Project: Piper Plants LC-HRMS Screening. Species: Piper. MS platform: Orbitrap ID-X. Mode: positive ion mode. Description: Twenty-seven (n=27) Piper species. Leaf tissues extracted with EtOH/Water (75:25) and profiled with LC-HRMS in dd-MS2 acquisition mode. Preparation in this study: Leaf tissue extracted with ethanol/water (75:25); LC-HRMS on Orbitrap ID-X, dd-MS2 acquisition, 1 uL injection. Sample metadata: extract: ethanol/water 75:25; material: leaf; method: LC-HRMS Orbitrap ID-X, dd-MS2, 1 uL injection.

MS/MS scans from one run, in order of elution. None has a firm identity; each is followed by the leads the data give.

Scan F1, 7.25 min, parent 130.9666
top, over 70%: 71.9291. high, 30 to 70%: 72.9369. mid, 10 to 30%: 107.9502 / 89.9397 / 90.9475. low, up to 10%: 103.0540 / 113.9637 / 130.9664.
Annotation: Reads as inorganic or metal-containing ion.

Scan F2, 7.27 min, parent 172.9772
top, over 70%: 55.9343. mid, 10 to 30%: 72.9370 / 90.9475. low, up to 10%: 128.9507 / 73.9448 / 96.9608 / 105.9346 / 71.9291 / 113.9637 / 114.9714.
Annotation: Reads as inorganic or metal-containing ion.

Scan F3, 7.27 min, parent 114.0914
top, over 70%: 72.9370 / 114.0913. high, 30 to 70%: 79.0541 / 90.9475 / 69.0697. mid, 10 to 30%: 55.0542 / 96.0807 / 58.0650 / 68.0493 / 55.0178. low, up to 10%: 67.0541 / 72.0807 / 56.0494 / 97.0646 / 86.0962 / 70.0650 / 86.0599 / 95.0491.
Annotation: Losses from the precursor: H2O to 96.0807, H2O + NH3 to 79.0541, CH3NO to 69.0697, C2H6O to 68.0493. Main product ions: 79.0541 C6H7+, 69.0697 C5H9+. C6H12NO+; most likely C6H11NO as [M+H]+. No structure assigned.
Chance of each structure: Caprolactam, OC1=NCCCCC1 as [M+H]+: 12%; Aminocaproic acid, NCCCCCC(=O)O as [M+H-H2O]+: 4%; Leucine, CC(C)CC(N)C(=O)O as [M+H-H2O]+: 4%; 3-iminohexan-2-one, CCCC(=N)C(C)=O as [M+H]+: 3%; none of these: 77%

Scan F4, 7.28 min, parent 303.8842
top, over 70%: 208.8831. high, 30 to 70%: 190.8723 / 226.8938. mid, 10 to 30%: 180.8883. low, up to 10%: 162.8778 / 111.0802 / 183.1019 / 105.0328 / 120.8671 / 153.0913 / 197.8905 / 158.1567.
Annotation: Reads as inorganic or metal-containing ion.

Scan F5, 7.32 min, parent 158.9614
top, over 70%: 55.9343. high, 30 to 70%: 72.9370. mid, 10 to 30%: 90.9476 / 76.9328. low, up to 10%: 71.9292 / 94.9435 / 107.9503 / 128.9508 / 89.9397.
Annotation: Reads as inorganic or metal-containing ion.

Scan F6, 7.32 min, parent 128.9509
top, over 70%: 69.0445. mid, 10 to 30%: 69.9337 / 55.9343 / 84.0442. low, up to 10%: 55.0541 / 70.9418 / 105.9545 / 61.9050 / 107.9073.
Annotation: Tentative composition C2H3Cl2O2+. This spectrum alone may not be enough to confirm it. Some main peaks are unassigned, so the spectrum may be mixed.

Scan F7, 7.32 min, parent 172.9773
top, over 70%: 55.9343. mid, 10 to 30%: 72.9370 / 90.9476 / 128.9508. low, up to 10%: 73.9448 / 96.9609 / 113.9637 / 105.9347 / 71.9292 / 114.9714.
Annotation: Reads as inorganic or metal-containing ion.

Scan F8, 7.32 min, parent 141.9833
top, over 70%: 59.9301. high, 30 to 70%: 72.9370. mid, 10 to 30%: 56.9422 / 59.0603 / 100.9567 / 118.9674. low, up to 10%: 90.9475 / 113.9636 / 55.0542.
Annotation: Reads as inorganic or metal-containing ion.

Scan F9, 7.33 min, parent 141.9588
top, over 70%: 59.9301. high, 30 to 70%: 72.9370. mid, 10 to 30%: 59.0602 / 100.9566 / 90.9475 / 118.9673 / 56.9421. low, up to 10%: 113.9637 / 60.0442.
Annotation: Reads as inorganic or metal-containing ion.

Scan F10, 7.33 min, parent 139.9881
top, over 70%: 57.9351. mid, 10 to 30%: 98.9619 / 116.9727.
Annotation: Reads as inorganic or metal-containing ion.

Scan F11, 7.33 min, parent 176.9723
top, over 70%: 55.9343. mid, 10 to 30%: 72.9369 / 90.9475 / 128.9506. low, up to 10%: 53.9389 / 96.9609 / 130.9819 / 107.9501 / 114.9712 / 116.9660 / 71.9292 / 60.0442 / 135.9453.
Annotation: Reads as inorganic or metal-containing ion.

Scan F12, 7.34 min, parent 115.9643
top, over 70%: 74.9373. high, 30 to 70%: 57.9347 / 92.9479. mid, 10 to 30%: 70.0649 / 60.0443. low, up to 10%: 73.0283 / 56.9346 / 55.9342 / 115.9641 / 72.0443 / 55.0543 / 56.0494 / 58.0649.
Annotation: Probably not a sample metabolite as such: nickel adduct ion, NiC2H4NO+.

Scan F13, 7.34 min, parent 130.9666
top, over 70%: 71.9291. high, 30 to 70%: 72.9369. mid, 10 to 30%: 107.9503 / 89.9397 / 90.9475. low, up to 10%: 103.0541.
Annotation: Reads as inorganic or metal-containing ion.

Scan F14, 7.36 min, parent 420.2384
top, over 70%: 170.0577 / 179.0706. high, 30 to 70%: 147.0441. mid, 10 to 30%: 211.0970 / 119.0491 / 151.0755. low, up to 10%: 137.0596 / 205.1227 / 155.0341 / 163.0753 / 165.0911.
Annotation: Tentative composition C23H34NO6+.

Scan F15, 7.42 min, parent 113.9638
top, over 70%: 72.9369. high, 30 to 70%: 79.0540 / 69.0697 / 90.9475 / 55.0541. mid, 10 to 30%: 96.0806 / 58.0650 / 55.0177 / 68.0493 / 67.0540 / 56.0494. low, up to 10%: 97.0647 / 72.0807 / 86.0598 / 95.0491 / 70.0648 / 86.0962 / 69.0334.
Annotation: Probably not a sample metabolite as such: iron adduct ion, FeC2H4NO+. This scan alone may not settle the call.

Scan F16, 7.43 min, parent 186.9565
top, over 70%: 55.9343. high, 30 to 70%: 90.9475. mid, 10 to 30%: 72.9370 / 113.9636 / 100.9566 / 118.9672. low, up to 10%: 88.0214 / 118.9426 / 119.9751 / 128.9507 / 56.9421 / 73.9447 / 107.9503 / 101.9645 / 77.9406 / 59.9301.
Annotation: Reads as inorganic or metal-containing ion.

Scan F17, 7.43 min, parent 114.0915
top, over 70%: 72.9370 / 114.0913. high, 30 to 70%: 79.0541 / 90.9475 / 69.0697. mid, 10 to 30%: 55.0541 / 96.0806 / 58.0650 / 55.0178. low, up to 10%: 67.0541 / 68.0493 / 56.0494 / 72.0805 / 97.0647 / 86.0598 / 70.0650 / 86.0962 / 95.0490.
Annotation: Losses from the precursor: H2O to 96.0806, H2O + NH3 to 79.0541, CH3NO to 69.0697, C3H9N to 55.0178. Fragment formulas: 79.0541 C6H7+, 69.0697 C5H9+, 55.0541 C4H7+. C6H12NO+; most likely C6H11NO as [M+H]+. No structure assigned.
Chance of each structure: Caprolactam, OC1=NCCCCC1 as [M+H]+: 12%; Aminocaproic acid, NCCCCCC(=O)O as [M+H-H2O]+: 4%; Leucine, CC(C)CC(N)C(=O)O as [M+H-H2O]+: 4%; 3-iminohexan-2-one, CCCC(=N)C(C)=O as [M+H]+: 3%; none of these: 77%

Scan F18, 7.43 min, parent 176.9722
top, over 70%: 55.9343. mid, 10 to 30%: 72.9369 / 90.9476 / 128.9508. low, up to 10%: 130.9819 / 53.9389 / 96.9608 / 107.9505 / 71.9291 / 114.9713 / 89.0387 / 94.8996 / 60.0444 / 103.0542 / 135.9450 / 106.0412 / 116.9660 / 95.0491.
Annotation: Reads as inorganic or metal-containing ion.

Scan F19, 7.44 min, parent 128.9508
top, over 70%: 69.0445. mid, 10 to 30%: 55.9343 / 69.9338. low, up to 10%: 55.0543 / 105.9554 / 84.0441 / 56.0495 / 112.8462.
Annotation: Tentative composition C2H3Cl2O2+. This spectrum alone may not be enough to confirm it. Some main peaks are unassigned, so the spectrum may be mixed.

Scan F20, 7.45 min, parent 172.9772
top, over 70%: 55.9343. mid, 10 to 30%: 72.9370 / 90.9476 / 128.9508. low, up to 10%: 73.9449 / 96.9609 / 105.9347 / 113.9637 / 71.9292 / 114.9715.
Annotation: Reads as inorganic or metal-containing ion.

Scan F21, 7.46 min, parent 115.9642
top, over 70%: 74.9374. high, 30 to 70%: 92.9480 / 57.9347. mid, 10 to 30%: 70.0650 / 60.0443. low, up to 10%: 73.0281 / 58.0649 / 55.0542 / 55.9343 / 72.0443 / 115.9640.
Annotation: Probably not a sample metabolite as such: nickel adduct ion, NiC2H4NO+.

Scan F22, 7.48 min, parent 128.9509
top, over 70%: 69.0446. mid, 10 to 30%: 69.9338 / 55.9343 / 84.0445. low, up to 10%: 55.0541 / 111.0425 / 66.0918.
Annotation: Tentative composition C2H3Cl2O2+. This spectrum alone may not be enough to confirm it. Some main peaks are unassigned, so the spectrum may be mixed.

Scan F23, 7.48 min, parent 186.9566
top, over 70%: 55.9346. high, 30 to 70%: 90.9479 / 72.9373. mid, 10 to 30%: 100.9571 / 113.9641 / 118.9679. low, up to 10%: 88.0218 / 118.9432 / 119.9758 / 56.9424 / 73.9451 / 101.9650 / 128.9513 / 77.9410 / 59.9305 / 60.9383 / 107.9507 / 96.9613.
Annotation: Reads as inorganic or metal-containing ion.

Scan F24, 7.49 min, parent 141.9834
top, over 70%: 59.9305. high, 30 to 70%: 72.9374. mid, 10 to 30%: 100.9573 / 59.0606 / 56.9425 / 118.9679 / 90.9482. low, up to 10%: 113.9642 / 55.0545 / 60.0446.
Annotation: Reads as inorganic or metal-containing ion.

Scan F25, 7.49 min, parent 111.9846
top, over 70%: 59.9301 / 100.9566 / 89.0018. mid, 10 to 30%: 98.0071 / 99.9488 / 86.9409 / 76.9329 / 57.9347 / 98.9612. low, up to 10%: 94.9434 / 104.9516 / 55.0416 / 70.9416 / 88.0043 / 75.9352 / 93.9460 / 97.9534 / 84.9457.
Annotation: Reads as inorganic or metal-containing ion.
